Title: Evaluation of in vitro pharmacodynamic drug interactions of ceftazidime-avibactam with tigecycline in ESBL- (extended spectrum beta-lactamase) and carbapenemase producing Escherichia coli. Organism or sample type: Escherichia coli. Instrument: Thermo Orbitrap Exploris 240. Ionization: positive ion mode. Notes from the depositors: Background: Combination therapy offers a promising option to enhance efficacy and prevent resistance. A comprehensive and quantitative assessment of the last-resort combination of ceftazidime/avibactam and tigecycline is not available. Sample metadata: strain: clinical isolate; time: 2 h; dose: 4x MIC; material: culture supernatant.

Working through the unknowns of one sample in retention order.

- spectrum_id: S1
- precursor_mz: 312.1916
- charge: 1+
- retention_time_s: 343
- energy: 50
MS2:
mass=70.065 height=1000 label=C4H8N+,
mass=72.081 height=55 label=C4H10N+,
mass=116.070 height=147 label=C5H10NO2+,
mass=169.134 height=264 label=C9H17N2O+
//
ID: Tentatively Pro-Val-Pro, CC(C)C(NC(=O)C1CCCN1)C(=O)N1CCCC1C(=O)O or a related isomer (C15H25N3O4, [M+H]+). Likely class: Carboxylic acids and derivatives. Estimated probability 0.64.
Structure candidates for C15H25N3O4 [M+H]+, most likely first: 0.64 Pro-Val-Pro, CC(C)C(NC(=O)C1CCCN1)C(=O)N1CCCC1C(=O)O | 0.06 Val-pro-pro, CC(C)C(N)C(=O)N1CCCC1C(=O)N1CCCC1C(=O)O | 0.30 something else

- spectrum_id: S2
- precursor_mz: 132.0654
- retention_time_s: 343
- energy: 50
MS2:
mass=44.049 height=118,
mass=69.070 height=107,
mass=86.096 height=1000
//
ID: The ion is C5H10NO3+. Much of the strong signal is not assigned to this ion. The spectrum may be mixed.

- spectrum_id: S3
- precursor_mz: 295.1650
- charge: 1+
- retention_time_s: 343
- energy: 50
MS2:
mass=86.096 height=1000 label=C5H12N+,
mass=136.076 height=146 label=C8H10NO+,
mass=165.055 height=53 label=C9H9O3+,
mass=182.081 height=49 label=C9H12NO3+
//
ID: Tentatively H-Leu-Tyr-OH, CC(C)CC(N)C(=O)NC(Cc1ccc(O)cc1)C(=O)O or a related isomer (C15H22N2O4, [M+H]+). Likely class: Carboxylic acids and derivatives. Estimated probability 0.65.
Structure candidates for C15H22N2O4 [M+H]+, most likely first: 0.65 H-Leu-Tyr-OH, CC(C)CC(N)C(=O)NC(Cc1ccc(O)cc1)C(=O)O | 0.11 Ile-Tyr, CCC(C)C(N)C(=O)NC(Cc1ccc(O)cc1)C(=O)O | 0.24 something else

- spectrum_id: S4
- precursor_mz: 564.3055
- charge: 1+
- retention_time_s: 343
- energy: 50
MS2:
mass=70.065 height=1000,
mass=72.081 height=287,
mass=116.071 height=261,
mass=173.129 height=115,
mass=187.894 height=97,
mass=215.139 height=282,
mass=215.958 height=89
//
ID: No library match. Tentative formulas, best first: C32H42N3O6+ 0.10. Fragments with one fitting formula: 173.129 C8H17N2O2+, 116.071 C5H10NO2+, 72.081 C4H10N+, 70.065 C4H8N+. Commonly read as 70.065 (proline immonium), though other structures fit.

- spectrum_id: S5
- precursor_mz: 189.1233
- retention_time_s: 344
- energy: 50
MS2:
mass=44.049 height=460 label=C2H6N+,
mass=72.081 height=1000 label=C4H10N+,
mass=86.096 height=824 label=C5H12N+,
mass=95.060 height=126 label=C5H7N2+,
mass=119.068 height=772,
mass=120.081 height=141,
mass=144.077 height=202,
mass=145.085 height=182 label=C7H13O3+,
mass=147.063 height=856,
mass=171.016 height=118
//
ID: C8H17N2O3+; most likely C8H16N2O3 as [M+H]+. No structure assigned. Likely class: Carboxylic acids and derivatives. Estimated probability 0.78.

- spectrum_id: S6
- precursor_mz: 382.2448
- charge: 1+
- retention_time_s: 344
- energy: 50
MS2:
mass=83.060 height=60 label=C4H7N2+,
mass=86.096 height=100 label=C5H12N+,
mass=110.071 height=1000 label=C5H8N3+,
mass=156.077 height=43 label=C6H10N3O2+,
mass=166.061 height=130 label=C7H8N3O2+,
mass=178.134 height=117 label=C10H16N3+,
mass=223.155 height=100 label=C11H19N4O+,
mass=234.125 height=82,
mass=251.149 height=170,
mass=269.161 height=134 label=C12H21N4O3+
//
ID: Tentatively CCC(C)C(N)C(=O)NC(Cc1cnc[nH]1)C(=O)NC(CC(C)C)C(=O)O or a related isomer (C18H31N5O4, [M+H]+). Likely class: Polypeptides. Estimated probability 0.53.
Structure candidates for C18H31N5O4 [M+H]+, most likely first: 0.15 CC(C)CC(N)C(=O)NC(Cc1cnc[nH]1)C(=O)NC(CC(C)C)C(=O)O | 0.09 CCC(C)C(NC(=O)C(Cc1cnc[nH]1)NC(=O)C(N)CC(C)C)C(=O)O | 0.05 CCC(C)C(N)C(=O)NC(Cc1cnc[nH]1)C(=O)NC(CC(C)C)C(=O)O | 0.04 CCC(C)C(N)C(=O)NC(Cc1cnc[nH]1)C(=O)NC(C(=O)O)C(C)CC | 0.67 something else

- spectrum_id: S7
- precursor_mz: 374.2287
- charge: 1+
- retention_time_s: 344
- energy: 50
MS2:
mass=69.070 height=70 label=C5H9+,
mass=80.905 height=44,
mass=84.044 height=77 label=C4H6NO+,
mass=84.081 height=41 label=C5H10N+,
mass=86.096 height=1000 label=C5H12N+,
mass=102.055 height=45 label=C4H8NO2+,
mass=118.086 height=97 label=C5H12NO2+
//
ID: C17H32N3O6+; most likely C17H31N3O6 as [M+H]+. No structure assigned. Estimated probability 0.97.
Structure candidates for C17H31N3O6 [M+H]+, most likely first: 0.20 Ile-Ile-Glu, CCC(C)C(N)C(=O)NC(C(=O)NC(CCC(=O)O)C(=O)O)C(C)CC | 0.04 Ile-Leu-Glu, CCC(C)C(N)C(=O)NC(CC(C)C)C(=O)NC(CCC(=O)O)C(=O)O | 0.76 something else

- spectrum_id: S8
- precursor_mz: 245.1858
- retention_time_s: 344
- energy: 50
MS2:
mass=69.070 height=72 label=C5H9+,
mass=70.065 height=50 label=C4H8N+,
mass=86.096 height=1000 label=C5H12N+
//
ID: Tentatively H-Leu-Ile-OH, CCC(C)C(NC(=O)C(N)CC(C)C)C(=O)O or a related isomer (C12H24N2O3, [M+H]+). Likely class: Carboxylic acids and derivatives. Estimated probability 0.58.

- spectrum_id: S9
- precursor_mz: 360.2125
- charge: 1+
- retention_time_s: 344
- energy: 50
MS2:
mass=69.070 height=66 label=C5H9+,
mass=72.081 height=367 label=C4H10N+,
mass=84.044 height=149 label=C4H6NO+,
mass=86.096 height=1000 label=C5H12N+,
mass=102.055 height=77 label=C4H8NO2+,
mass=118.086 height=53 label=C5H12NO2+,
mass=183.113 height=53 label=C9H15N2O2+,
mass=197.129 height=45 label=C10H17N2O2+,
mass=201.123 height=150 label=C9H17N2O3+,
mass=215.138 height=104 label=C10H19N2O3+
//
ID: Tentatively Glu-Val-Leu, CC(C)CC(NC(=O)C(NC(=O)C(N)CCC(=O)O)C(C)C)C(=O)O or a related isomer (C16H29N3O6, [M+H]+). Likely class: Polypeptides. Estimated probability 0.52.
Structure candidates for C16H29N3O6 [M+H]+, most likely first: 0.30 Glu-Val-Ile, CCC(C)C(NC(=O)C(NC(=O)C(N)CCC(=O)O)C(C)C)C(=O)O | 0.10 Glu-Val-Leu, CC(C)CC(NC(=O)C(NC(=O)C(N)CCC(=O)O)C(C)C)C(=O)O | 0.60 something else

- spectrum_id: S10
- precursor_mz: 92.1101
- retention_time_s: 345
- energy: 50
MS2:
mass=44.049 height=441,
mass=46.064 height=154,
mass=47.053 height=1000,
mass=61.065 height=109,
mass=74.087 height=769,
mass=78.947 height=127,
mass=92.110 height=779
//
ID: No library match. No formula scored well. Precursor loses C2H7N to 47.053.

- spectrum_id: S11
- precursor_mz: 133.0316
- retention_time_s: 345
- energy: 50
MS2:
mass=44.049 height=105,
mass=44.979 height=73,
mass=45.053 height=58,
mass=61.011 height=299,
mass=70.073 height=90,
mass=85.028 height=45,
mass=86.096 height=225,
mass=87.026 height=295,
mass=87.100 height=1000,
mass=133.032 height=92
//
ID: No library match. No formula scored well. The spectrum may be mixed.

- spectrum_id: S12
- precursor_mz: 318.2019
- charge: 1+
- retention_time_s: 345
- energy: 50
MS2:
mass=56.049 height=184 label=C3H6N+,
mass=58.065 height=72 label=C3H8N+,
mass=72.081 height=991 label=C4H10N+,
mass=74.060 height=434 label=C3H8NO+,
mass=84.044 height=95 label=C4H6NO+,
mass=101.071 height=264 label=C4H9N2O+,
mass=110.097 height=72 label=C7H12N+,
mass=128.107 height=229 label=C7H14NO+,
mass=129.102 height=69 label=C6H13N2O+,
mass=173.128 height=1000 label=C8H17N2O2+
//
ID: Tentatively Thr-Val-Val, CC(C)C(NC(=O)C(NC(=O)C(N)C(C)O)C(C)C)C(=O)O or a related isomer (C14H27N3O5, [M+H]+). Likely class: Polypeptides. Estimated probability 0.59.
Structure candidates for C14H27N3O5 [M+H]+, most likely first: 0.59 Thr-Val-Val, CC(C)C(NC(=O)C(NC(=O)C(N)C(C)O)C(C)C)C(=O)O | 0.41 something else

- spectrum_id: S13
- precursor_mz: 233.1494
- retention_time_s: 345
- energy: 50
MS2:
mass=56.049 height=220 label=C3H6N+,
mass=57.033 height=66 label=C3H5O+,
mass=58.065 height=40 label=C3H8N+,
mass=72.081 height=52 label=C4H10N+,
mass=74.060 height=1000 label=C3H8NO+,
mass=86.096 height=423 label=C5H12N+,
mass=87.100 height=40,
mass=132.102 height=139 label=C6H14NO2+,
mass=187.086 height=107,
mass=187.144 height=42 label=C9H19N2O2+
//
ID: C10H21N2O4+; most likely C10H20N2O4 as [M+H]+. No structure assigned. Likely class: Carboxylic acids and derivatives. Estimated probability 0.98.
Structure candidates for C10H20N2O4 [M+H]+, most likely first: 0.30 Threonylleucine, CC(C)CC(NC(=O)C(N)C(C)O)C(=O)O | 0.10 Thr-Ile, CCC(C)C(NC(=O)C(N)C(C)O)C(=O)O | 0.60 something else

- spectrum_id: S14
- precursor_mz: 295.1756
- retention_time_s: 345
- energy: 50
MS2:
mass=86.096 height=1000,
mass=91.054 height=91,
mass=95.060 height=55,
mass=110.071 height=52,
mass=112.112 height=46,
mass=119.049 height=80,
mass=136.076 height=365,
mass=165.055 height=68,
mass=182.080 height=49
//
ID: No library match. Tentative formulas, best first: C14H23N4O3+ 0.40. Fragments with one fitting formula: 136.076 C8H10NO+, 110.071 C5H8N3+, 95.060 C5H7N2+, 91.054 C7H7+, 86.096 C5H12N+. Commonly read as 136.076 (tyrosine immonium), 86.096 (leucine or isoleucine immonium), though other structures fit. The spectrum may be mixed.

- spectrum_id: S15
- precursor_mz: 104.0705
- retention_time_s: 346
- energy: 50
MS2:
mass=45.034 height=60 label=C2H5O+,
mass=56.049 height=1000 label=C3H6N+,
mass=57.033 height=47 label=C3H5O+,
mass=58.065 height=172 label=C3H8N+,
mass=60.081 height=97 label=C3H10N+,
mass=61.011 height=894,
mass=74.060 height=42 label=C3H8NO+,
mass=87.044 height=51 label=C4H7O2+,
mass=104.071 height=91 label=precursor
//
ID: C4H10NO2+; most likely C4H9NO2 as [M+H]+. No structure assigned. Estimated probability 0.86.
Structure candidates for C4H9NO2 [M+H]+, most likely first: 0.11 (3-aminooxetan-3-yl)methanol, NC1(CO)COC1 | 0.89 something else

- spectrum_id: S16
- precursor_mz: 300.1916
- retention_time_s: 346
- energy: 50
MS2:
mass=70.065 height=1000 label=C4H8N+,
mass=72.081 height=905 label=C4H10N+,
mass=84.081 height=511 label=C5H10N+,
mass=86.096 height=567 label=C5H12N+,
mass=98.096 height=490 label=C6H12N+,
mass=135.099 height=364,
mass=141.032 height=394,
mass=173.128 height=593 label=C8H17N2O2+,
mass=272.808 height=382
//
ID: Tentative composition C14H26N3O4+. Estimated probability 0.86.

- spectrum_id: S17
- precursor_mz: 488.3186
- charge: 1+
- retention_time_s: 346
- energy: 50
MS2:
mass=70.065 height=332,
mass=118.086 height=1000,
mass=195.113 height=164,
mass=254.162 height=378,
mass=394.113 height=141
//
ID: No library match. No formula scored well. Fragments with one fitting formula: 118.086 C5H12NO2+, 70.065 C4H8N+. Commonly read as 70.065 (proline immonium), though other structures fit.

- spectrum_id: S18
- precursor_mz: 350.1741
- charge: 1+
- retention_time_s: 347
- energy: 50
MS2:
mass=55.054 height=77 label=C4H7+,
mass=56.049 height=178 label=C3H6N+,
mass=72.081 height=782 label=C4H10N+,
mass=74.060 height=396 label=C3H8NO+,
mass=84.044 height=85 label=C4H6NO+,
mass=101.071 height=268 label=C4H9N2O+,
mass=110.096 height=84 label=C7H12N+,
mass=128.107 height=239 label=C7H14NO+,
mass=150.058 height=87 label=C5H12NO2S+,
mass=173.128 height=1000 label=C8H17N2O2+
//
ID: Tentatively Thr-Val-Met, CSCCC(NC(=O)C(NC(=O)C(N)C(C)O)C(C)C)C(=O)O or a related isomer (C14H27N3O5S, [M+H]+). Likely class: Carboxylic acids and derivatives. Estimated probability 0.68.
Structure candidates for C14H27N3O5S [M+H]+, most likely first: 0.68 Thr-Val-Met, CSCCC(NC(=O)C(NC(=O)C(N)C(C)O)C(C)C)C(=O)O | 0.05 Val-Thr-Met, CSCCC(NC(=O)C(NC(=O)C(N)C(C)C)C(C)O)C(=O)O | 0.27 something else

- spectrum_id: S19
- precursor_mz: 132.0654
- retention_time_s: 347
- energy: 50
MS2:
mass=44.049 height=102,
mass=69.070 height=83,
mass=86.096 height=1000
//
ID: The ion is C5H10NO3+. Much of the strong signal is not assigned to this ion. The spectrum may be mixed.

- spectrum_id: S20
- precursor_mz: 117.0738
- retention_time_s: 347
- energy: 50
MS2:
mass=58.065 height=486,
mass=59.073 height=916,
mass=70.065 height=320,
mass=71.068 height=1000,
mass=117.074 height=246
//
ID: The ion is C5H10NO2+. Likely class: Carboxylic acids and derivatives. The selected precursor is its M+1 isotope peak. Estimated probability 0.98.

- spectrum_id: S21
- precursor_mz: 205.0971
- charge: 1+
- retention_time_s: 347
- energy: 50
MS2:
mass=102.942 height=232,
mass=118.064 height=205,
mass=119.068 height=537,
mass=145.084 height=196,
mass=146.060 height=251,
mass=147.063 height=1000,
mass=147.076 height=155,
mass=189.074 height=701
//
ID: The ion is C11H13N2O2+. Much of the strong signal is not assigned to this ion.

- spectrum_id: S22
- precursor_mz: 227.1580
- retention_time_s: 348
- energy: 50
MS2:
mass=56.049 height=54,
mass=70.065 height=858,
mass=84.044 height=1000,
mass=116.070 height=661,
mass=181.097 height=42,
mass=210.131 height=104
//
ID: C11H20N3O2+; most likely C11H19N3O2 as [M+H]+. No structure assigned. Likely class: Carboxylic acids and derivatives. The selected precursor is its M+1 isotope peak. Estimated probability 0.75. The spectrum may be mixed.

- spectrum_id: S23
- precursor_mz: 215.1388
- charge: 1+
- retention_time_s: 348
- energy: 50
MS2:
mass=70.065 height=1000 label=C4H8N+
//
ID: [M+H]+ of C10H18N2O3; probably H-Pro-Val-OH, CC(C)C(NC(=O)C1CCCN1)C(=O)O or a near isomer. Likely class: Carboxylic acids and derivatives. Estimated probability 0.78.
Structure candidates for C10H18N2O3 [M+H]+, most likely first: 0.78 H-Pro-Val-OH, CC(C)C(NC(=O)C1CCCN1)C(=O)O | 0.22 something else

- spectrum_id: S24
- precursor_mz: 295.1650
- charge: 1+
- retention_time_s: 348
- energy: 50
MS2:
mass=69.070 height=98 label=C5H9+,
mass=86.096 height=1000 label=C5H12N+,
mass=91.054 height=275 label=C7H7+,
mass=95.060 height=126 label=C5H7N2+,
mass=110.071 height=143,
mass=112.112 height=120 label=C7H14N+,
mass=119.049 height=167 label=C8H7O+,
mass=136.076 height=810 label=C8H10NO+,
mass=138.102 height=112,
mass=165.055 height=60 label=C9H9O3+
//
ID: Tentatively H-Tyr-Ile-OH, CCC(C)C(NC(=O)C(N)Cc1ccc(O)cc1)C(=O)O or a related isomer (C15H22N2O4, [M+H]+). Likely class: Carboxylic acids and derivatives. Estimated probability 0.61.
Structure candidates for C15H22N2O4 [M+H]+, most likely first: 0.25 H-Tyr-Ile-OH, CCC(C)C(NC(=O)C(N)Cc1ccc(O)cc1)C(=O)O | 0.07 H-Tyr-Leu-OH, CC(C)CC(NC(=O)C(N)Cc1ccc(O)cc1)C(=O)O | 0.68 something else

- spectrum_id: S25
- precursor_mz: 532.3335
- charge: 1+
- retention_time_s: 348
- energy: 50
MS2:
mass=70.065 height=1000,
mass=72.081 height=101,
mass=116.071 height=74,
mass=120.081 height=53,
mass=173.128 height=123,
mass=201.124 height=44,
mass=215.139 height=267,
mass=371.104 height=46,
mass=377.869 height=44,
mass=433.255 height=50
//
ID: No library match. Tentative formulas, best first: C24H46N5O8+ 0.30. Fragments with one fitting formula: 173.128 C8H17N2O2+, 116.071 C5H10NO2+, 72.081 C4H10N+, 70.065 C4H8N+. Commonly read as 70.065 (proline immonium), though other structures fit.

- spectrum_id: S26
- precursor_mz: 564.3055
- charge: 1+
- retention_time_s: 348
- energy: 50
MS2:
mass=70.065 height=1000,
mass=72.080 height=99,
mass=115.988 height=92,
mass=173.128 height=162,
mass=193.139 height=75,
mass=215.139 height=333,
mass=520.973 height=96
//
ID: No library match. No formula scored well. Fragments with one fitting formula: 173.128 C8H17N2O2+, 72.080 C4H10N+, 70.065 C4H8N+. Commonly read as 70.065 (proline immonium), though other structures fit.

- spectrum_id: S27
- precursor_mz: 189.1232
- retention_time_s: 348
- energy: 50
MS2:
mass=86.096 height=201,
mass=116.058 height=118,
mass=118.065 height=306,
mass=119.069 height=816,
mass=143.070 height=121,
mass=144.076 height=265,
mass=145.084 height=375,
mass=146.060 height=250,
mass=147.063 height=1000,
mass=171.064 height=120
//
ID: The ion is C8H17N2O3+. Much of the strong signal is not assigned to this ion. The spectrum may be mixed.

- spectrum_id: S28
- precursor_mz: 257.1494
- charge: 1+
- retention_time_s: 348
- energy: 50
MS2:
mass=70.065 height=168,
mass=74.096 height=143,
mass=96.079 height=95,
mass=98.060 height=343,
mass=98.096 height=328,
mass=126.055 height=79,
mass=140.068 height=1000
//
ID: The ion is C12H21N2O4+. This scan alone may not settle the call. Much of the strong signal is not assigned to this ion. The spectrum may be mixed.

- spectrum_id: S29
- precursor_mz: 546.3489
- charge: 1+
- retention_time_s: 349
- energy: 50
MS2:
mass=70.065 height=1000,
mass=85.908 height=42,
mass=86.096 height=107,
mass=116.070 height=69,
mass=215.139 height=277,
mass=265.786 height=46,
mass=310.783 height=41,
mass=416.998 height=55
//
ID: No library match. No formula scored well. Fragments with one fitting formula: 116.070 C5H10NO2+, 86.096 C5H12N+, 70.065 C4H8N+. Commonly read as 70.065 (proline immonium), though other structures fit.

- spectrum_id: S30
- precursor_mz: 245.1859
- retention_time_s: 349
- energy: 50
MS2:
mass=69.070 height=68 label=C5H9+,
mass=70.065 height=44 label=C4H8N+,
mass=86.096 height=1000 label=C5H12N+
//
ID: Tentatively H-Leu-Ile-OH, CCC(C)C(NC(=O)C(N)CC(C)C)C(=O)O or a related isomer (C12H24N2O3, [M+H]+). Likely class: Carboxylic acids and derivatives. Estimated probability 0.58.
